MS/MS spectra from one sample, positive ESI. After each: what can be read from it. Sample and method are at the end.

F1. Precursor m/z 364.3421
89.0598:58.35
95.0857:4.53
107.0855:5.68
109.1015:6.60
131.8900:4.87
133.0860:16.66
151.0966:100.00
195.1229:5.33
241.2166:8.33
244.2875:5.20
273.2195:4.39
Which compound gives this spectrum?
C20H46NO4+; most likely C20H42O4 as [M+NH4]+. No structure assigned. Likely class: Organooxygen compounds. Estimated probability 0.77. RT 10.9 min.
Peak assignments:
  95.0857 = C7H11+
  107.0855 = C8H11+
  109.1015 = C8H13+
  151.0966 = C6H15O4+
Structure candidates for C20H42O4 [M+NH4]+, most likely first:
  2-[2-(2-tetradecoxyethoxy)ethoxy]ethanol, CCCCCCCCCCCCCCOCCOCCOCCO 0.51
  2-[2-(2-tetradecan-2-yloxyethoxy)ethoxy]ethanol, CCCCCCCCCCCCC(C)OCCOCCOCCO 0.05
  not listed 0.44

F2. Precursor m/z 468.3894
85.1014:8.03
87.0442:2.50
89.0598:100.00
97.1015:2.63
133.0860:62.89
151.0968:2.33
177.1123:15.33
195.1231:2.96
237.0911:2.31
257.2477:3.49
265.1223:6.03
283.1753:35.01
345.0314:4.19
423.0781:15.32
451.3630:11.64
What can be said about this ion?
C24H54NO7+; most likely C24H50O7 as [M+NH4]+. No structure assigned. Estimated probability 0.83. RT 11.0 min.
Peak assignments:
  85.1014 = C6H13+
  283.1753 = C12H27O7+
  451.3630 = C24H51O7+ (loss of NH3)
Structure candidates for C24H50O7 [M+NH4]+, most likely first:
  Hexaethylene glycol monododecyl ether, CCCCCCCCCCCCOCCOCCOCCOCCOCCOCCO 0.38
  CCCCCCCCCCC(C)OCCOCCOCCOCCOCCOCCO (in silico) 0.05
  not listed 0.57

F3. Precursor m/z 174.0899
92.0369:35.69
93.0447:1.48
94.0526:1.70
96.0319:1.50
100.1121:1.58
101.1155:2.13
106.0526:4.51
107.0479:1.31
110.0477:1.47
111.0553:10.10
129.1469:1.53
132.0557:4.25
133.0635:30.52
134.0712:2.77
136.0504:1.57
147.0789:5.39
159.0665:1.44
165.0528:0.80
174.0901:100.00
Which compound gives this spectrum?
Mass differences fit HCN to 147.0789. RT 11.0 min.

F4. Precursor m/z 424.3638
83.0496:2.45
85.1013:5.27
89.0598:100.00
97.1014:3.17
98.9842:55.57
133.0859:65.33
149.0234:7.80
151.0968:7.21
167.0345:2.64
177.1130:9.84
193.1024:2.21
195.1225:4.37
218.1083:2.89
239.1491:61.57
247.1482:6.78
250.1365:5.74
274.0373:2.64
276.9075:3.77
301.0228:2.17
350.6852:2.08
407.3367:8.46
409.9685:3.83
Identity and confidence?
[M+NH4]+ of C22H46O6; probably Laureth-5, CCCCCCCCCCCCOCCOCCOCCOCCOCCO or a near isomer. Likely class: Organooxygen compounds. Estimated probability 0.77. RT 11.0 min.
Peak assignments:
  85.1013 = C6H13+
  151.0968 = C6H15O4+
  195.1225 = C8H19O5+
  239.1491 = C10H23O6+
  407.3367 = C22H47O6+ (loss of NH3)
Structure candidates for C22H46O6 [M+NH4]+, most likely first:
  Laureth-5, CCCCCCCCCCCCOCCOCCOCCOCCOCCO 0.77
  not listed 0.23

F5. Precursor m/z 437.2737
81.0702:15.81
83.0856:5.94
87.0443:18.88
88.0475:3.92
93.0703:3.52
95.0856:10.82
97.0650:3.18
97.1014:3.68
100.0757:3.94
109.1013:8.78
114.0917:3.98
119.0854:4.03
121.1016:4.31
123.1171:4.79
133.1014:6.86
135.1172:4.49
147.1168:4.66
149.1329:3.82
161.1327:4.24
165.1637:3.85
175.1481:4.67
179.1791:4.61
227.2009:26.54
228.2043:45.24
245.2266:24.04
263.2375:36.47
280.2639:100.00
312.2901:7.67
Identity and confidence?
Low-mass fragments fit 133.1014 C10H13+, 109.1013 C8H13+, 95.0856 C7H11+, 87.0443 C4H7O2+, 83.0856 C6H11+, 81.0702 C6H9+. RT 11.0 min.

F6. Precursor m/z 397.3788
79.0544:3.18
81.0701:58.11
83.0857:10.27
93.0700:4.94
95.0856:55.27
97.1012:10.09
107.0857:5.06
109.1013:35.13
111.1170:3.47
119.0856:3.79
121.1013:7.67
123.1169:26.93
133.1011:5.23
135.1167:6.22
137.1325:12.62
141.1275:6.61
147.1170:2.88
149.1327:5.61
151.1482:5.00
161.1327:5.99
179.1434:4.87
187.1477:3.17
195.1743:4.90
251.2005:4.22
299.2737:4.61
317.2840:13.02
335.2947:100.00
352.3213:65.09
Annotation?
Ranked ion formulas (unconfirmed): C24H49N2O2+ 0.11. Mass differences fit C2H7N to 352.3213. Low-mass fragments fit 161.1327 C12H17+, 151.1482 C11H19+, 149.1327 C11H17+, 137.1325 C10H17+, 135.1167 C10H15+, 133.1011 C10H13+, 123.1169 C9H15+, 121.1013 C9H13+, 109.1013 C8H13+, 107.0857 C8H11+, 97.1012 C7H13+, 95.0856 C7H11+, 83.0857 C6H11+, 81.0701 C6H9+. RT 11.0 min.

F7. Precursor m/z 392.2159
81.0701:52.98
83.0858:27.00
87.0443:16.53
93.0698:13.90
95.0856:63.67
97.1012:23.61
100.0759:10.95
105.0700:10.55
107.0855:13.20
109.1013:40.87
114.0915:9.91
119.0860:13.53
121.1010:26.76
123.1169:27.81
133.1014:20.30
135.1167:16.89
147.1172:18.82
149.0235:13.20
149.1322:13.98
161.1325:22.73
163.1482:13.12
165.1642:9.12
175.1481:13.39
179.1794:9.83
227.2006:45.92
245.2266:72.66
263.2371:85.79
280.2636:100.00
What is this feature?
Low-mass fragments fit 165.1642 C12H21+, 163.1482 C12H19+, 161.1325 C12H17+, 149.1322 C11H17+, 147.1172 C11H15+, 135.1167 C10H15+, 133.1014 C10H13+, 123.1169 C9H15+, 121.1010 C9H13+, 119.0860 C9H11+, 109.1013 C8H13+, 107.0855 C8H11+, 105.0700 C8H9+, 97.1012 C7H13+, 95.0856 C7H11+, 93.0698 C7H9+, 87.0443 C4H7O2+, 83.0858 C6H11+, 81.0701 C6H9+. RT 11.0 min.

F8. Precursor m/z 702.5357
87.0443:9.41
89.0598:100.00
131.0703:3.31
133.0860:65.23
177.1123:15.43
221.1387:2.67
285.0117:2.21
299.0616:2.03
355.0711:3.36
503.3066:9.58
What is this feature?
Best ion formula, uncertain: C35H76NO12+. Estimated probability 0.58. RT 11.1 min.
Peak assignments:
  87.0443 = C4H7O2+
  89.0598 = C4H9O2+
  133.0860 = C6H13O3+
  177.1123 = C8H17O4+
  503.3066 = C22H47O12+
Structure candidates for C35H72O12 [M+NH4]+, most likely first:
  CCCCCCCCCCCCCOCCOCCOCCOCCOCCOCCOCCOCCOCCOCCOCCO 0.41
  not listed 0.59

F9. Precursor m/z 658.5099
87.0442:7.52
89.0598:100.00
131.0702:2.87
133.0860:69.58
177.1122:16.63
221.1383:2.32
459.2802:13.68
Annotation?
C33H72NO11+; most likely C33H68O11 as [M+NH4]+. No structure assigned. Likely class: Organooxygen compounds. Estimated probability 0.78. RT 11.1 min.
Peak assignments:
  87.0442 = C4H7O2+
  89.0598 = C4H9O2+
  133.0860 = C6H13O3+
  177.1122 = C8H17O4+
  459.2802 = C20H43O11+
Structure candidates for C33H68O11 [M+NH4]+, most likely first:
  C13-Alcohol-10-ethoxylate, CCCCCCCCCCCCCOCCOCCOCCOCCOCCOCCOCCOCCOCCOCCO 0.23
  CCCCCCCCCCCC(C)OCCOCCOCCOCCOCCOCCOCCOCCOCCOCCO 0.20
  CC(C)CCCCCCCCCCOCCOCCOCCOCCOCCOCCOCCOCCOCCOCCO 0.05
  not listed 0.52

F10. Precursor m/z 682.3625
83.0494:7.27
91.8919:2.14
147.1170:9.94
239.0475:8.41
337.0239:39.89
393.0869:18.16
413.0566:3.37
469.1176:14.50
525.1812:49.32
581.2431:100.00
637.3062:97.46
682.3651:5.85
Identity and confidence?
Mass differences fit C2H7N to 637.3062. Low-mass fragments fit 147.1170 C11H15+. RT 11.1 min.

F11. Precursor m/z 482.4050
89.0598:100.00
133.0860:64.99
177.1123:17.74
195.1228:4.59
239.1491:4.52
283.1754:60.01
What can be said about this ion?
C25H56NO7+; most likely C25H52O7 as [M+NH4]+. No structure assigned. Estimated probability 0.89. RT 11.1 min.
Peak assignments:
  195.1228 = C8H19O5+
  239.1491 = C10H23O6+
  283.1754 = C12H27O7+
Structure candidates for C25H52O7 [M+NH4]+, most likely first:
  CCCCCCCCCCCCCOCCOCCOCCOCCOCCOCCO 0.27
  CCCCCCCCCCCC(C)OCCOCCOCCOCCOCCOCCO (in silico) 0.08
  not listed 0.65

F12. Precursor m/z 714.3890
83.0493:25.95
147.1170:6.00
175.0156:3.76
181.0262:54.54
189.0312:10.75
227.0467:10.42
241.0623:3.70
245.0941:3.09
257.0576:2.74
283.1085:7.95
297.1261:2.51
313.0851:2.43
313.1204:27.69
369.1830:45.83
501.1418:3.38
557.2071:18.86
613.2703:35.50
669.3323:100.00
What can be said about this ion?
Mass differences fit C2H7N to 669.3323. Low-mass fragments fit 147.1170 C11H15+. RT 11.1 min.

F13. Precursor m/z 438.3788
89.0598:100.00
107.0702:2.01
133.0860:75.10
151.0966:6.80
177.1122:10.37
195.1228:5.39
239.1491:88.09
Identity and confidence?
C23H52NO6+; most likely C23H48O6 as [M+NH4]+. No structure assigned. Estimated probability 0.89. RT 11.1 min.
Peak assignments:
  151.0966 = C6H15O4+
  195.1228 = C8H19O5+
  239.1491 = C10H23O6+
Structure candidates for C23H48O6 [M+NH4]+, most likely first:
  2-[2-[2-[2-(2-tridecoxyethoxy)ethoxy]ethoxy]ethoxy]ethanol, CCCCCCCCCCCCCOCCOCCOCCOCCOCCO 0.20
  CCCCCCCCCCCC(C)OCCOCCOCCOCCOCCO (in silico) 0.11
  not listed 0.69

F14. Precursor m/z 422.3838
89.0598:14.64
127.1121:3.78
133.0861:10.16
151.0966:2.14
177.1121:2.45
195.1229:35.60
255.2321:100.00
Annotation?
Composition C23H52NO5+; not identified further. Some main peaks are unassigned, so the spectrum may be mixed. RT 11.1 min.

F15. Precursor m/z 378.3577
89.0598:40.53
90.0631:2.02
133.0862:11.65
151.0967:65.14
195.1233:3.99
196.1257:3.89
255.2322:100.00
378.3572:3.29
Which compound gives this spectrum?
Composition C21H48NO4+; not identified further. Estimated probability 0.92. RT 11.2 min.
Peak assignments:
  151.0967 = C6H15O4+
  378.3572 = precursor

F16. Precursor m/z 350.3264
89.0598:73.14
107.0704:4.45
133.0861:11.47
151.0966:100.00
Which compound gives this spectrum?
[M+NH4]+ of C19H40O4; probably 2-[2-(2-tridecoxyethoxy)ethoxy]ethanol, CCCCCCCCCCCCCOCCOCCOCCO or a near isomer. Likely class: Organooxygen compounds. Estimated probability 0.73. RT 11.2 min.
Peak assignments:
  107.0704 = C4H11O3+
  151.0966 = C6H15O4+
Structure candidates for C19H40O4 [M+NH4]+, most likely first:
  2-[2-(2-tridecoxyethoxy)ethoxy]ethanol, CCCCCCCCCCCCCOCCOCCOCCO 0.73
  not listed 0.27

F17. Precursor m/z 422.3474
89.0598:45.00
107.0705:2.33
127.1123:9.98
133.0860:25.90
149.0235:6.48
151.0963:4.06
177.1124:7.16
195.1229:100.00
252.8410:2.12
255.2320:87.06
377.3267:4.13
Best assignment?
C22H48NO6+; most likely C22H44O6 as [M+NH4]+. No structure assigned. Likely class: Fatty Acyls. A better scan would help confirm this. Estimated probability 0.87. RT 11.2 min.
Peak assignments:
  127.1123 = C8H15O+
  151.0963 = C6H15O4+
  195.1229 = C8H19O5+
  377.3267 = C21H45O5+ (loss of CH3NO)
Structure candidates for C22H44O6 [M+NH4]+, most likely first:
  2-[2-[2-(2-hydroxyethoxy)ethoxy]ethoxy]ethyl tetradecanoate, CCCCCCCCCCCCCC(=O)OCCOCCOCCOCCO 0.35
  not listed 0.65

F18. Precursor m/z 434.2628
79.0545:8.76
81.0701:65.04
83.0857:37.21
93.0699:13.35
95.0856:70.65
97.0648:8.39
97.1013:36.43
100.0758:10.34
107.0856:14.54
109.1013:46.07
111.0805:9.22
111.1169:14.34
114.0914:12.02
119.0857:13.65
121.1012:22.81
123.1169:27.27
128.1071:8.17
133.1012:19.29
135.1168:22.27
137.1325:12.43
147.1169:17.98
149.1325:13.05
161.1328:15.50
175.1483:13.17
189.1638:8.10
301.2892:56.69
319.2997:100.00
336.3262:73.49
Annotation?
Low-mass fragments fit 161.1328 C12H17+, 149.1325 C11H17+, 147.1169 C11H15+, 137.1325 C10H17+, 135.1168 C10H15+, 133.1012 C10H13+, 123.1169 C9H15+, 121.1012 C9H13+, 119.0857 C9H11+, 111.1169 C8H15+, 109.1013 C8H13+, 107.0856 C8H11+, 97.1013 C7H13+, 95.0856 C7H11+, 93.0699 C7H9+, 83.0857 C6H11+, 81.0701 C6H9+, 79.0545 C6H7+. RT 11.2 min.

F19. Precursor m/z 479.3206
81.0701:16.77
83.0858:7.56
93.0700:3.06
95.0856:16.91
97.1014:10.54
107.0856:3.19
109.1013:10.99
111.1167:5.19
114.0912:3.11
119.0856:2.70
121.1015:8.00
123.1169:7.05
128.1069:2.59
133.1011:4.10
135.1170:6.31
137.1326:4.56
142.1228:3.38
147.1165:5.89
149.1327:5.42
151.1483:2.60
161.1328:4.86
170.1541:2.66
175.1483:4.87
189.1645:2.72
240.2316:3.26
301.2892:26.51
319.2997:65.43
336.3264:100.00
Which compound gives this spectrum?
Low-mass fragments fit 149.1327 C11H17+, 147.1165 C11H15+, 135.1170 C10H15+, 123.1169 C9H15+, 121.1015 C9H13+, 111.1167 C8H15+, 109.1013 C8H13+, 97.1014 C7H13+, 95.0856 C7H11+, 83.0858 C6H11+, 81.0701 C6H9+. RT 11.2 min.

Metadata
Source given for the study: environmental samples
Instrument: Q Exactive
Study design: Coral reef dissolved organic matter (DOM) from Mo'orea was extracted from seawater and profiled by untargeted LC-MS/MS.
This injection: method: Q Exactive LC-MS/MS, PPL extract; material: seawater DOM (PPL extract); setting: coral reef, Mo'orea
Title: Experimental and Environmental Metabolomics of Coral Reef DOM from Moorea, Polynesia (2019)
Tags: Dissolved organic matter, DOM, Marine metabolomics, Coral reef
